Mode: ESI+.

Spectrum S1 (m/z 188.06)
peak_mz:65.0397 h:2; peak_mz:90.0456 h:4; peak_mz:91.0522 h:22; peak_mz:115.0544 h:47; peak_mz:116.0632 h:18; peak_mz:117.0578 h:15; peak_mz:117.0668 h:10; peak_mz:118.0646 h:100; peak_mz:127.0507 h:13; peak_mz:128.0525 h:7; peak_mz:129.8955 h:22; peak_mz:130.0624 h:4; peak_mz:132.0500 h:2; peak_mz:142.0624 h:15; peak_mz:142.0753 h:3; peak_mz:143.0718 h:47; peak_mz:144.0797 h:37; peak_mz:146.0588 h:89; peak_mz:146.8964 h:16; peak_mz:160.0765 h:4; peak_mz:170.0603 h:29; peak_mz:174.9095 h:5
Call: Reads as inorganic or metal-containing ion. A better scan would help confirm this. RT = 384 s

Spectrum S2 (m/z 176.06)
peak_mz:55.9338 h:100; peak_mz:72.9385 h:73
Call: Reads as inorganic or metal-containing ion. A better scan would help confirm this. RT = 389 s

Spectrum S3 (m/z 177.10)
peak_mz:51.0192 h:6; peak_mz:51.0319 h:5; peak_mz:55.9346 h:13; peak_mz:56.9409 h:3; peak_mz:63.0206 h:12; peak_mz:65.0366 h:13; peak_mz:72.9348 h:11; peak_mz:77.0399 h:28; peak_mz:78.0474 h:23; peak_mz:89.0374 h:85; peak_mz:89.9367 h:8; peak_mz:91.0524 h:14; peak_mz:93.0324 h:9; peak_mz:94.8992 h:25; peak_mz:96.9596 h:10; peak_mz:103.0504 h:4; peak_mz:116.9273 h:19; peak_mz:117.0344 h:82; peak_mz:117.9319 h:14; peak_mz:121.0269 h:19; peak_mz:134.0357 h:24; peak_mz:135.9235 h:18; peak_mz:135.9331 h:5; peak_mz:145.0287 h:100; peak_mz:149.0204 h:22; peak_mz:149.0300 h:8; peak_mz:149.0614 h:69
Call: Reads as inorganic or metal-containing ion. A better scan would help confirm this. RT = 390 s

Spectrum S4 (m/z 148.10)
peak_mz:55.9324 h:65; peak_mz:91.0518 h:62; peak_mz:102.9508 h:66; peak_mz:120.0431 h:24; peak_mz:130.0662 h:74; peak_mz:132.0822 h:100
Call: Reads as inorganic or metal-containing ion. A better scan would help confirm this. RT = 392 s

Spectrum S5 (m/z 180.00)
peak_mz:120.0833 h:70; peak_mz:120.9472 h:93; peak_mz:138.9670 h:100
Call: Reads as inorganic or metal-containing ion. A better scan would help confirm this. RT = 393 s

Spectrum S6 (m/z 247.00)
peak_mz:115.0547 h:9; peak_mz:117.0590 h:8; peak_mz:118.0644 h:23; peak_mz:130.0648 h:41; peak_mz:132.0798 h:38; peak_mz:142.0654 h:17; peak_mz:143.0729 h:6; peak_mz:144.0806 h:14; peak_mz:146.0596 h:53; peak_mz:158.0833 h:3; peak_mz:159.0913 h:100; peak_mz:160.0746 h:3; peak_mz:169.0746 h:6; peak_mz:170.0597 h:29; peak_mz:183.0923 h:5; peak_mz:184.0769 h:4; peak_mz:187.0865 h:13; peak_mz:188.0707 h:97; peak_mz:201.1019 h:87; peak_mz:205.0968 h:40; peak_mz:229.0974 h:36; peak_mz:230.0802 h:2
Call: Reads as inorganic or metal-containing ion. A better scan would help confirm this. RT = 393 s

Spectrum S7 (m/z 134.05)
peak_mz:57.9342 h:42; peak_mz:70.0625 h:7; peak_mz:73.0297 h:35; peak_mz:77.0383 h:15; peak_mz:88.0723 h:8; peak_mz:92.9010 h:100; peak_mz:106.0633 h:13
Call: Reads as inorganic or metal-containing ion. A better scan would help confirm this. RT = 394 s

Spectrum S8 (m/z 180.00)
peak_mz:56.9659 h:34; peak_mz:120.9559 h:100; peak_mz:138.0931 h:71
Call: Reads as inorganic or metal-containing ion. A better scan would help confirm this. RT = 396 s

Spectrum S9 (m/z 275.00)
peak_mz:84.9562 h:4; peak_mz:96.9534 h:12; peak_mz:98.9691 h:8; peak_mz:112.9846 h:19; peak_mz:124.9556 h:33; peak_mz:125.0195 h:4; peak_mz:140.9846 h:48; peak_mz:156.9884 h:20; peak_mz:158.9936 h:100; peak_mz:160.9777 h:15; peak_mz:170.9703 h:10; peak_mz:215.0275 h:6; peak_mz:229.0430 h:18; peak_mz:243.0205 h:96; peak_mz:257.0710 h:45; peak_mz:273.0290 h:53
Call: Reads as inorganic or metal-containing ion. A better scan would help confirm this. RT = 399 s

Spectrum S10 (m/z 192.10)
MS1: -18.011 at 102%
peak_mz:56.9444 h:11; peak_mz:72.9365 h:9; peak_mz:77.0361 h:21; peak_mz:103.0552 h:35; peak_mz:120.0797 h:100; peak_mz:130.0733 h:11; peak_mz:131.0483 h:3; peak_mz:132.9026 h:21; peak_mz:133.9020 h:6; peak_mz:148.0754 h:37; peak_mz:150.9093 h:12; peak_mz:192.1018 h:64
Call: Reads as inorganic or metal-containing ion. A better scan would help confirm this. RT = 400 s

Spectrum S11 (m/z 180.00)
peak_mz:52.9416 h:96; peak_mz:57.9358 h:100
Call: Reads as inorganic or metal-containing ion. A better scan would help confirm this. RT = 403 s

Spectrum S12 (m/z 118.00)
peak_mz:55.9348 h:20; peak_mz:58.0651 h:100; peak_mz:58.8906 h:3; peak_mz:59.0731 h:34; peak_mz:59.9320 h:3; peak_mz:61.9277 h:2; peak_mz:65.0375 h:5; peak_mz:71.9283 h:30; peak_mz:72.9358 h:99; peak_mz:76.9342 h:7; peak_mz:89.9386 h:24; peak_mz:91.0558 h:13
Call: Reads as inorganic or metal-containing ion. RT = 406 s

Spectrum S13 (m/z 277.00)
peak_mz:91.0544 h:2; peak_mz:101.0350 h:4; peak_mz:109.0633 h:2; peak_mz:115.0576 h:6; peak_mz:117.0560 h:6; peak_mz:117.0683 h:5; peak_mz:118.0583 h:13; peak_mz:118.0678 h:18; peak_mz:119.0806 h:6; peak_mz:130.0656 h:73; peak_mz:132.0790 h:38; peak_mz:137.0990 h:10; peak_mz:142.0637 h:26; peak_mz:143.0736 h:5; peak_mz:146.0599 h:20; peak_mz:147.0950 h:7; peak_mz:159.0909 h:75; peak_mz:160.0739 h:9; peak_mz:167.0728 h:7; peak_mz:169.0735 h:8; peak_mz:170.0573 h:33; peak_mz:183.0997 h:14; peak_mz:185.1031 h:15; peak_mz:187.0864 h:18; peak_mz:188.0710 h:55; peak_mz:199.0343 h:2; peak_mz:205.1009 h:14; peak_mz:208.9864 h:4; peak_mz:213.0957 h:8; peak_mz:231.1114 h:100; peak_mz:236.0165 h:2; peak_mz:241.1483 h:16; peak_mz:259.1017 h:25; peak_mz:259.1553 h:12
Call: Reads as inorganic or metal-containing ion. A better scan would help confirm this. RT = 406 s

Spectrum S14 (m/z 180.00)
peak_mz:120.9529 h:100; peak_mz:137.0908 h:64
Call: Reads as inorganic or metal-containing ion. A better scan would help confirm this. RT = 406 s

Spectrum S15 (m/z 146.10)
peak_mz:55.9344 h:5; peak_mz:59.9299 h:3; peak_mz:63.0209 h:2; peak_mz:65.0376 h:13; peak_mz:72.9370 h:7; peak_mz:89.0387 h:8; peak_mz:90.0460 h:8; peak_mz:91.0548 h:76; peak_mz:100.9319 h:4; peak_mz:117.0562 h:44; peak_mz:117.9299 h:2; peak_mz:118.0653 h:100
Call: Reads as inorganic or metal-containing ion. A better scan would help confirm this. RT = 408 s

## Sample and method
Species: Mus musculus
Mass spectrometer: ABI Sciex 5600 TripleTOF
Study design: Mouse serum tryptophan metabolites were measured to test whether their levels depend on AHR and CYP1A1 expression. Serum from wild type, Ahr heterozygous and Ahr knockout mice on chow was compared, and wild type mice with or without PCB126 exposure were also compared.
Treatment: none (chow diet)
Genotype: Ahr knockout (Ahr-/-)
Material: serum
Run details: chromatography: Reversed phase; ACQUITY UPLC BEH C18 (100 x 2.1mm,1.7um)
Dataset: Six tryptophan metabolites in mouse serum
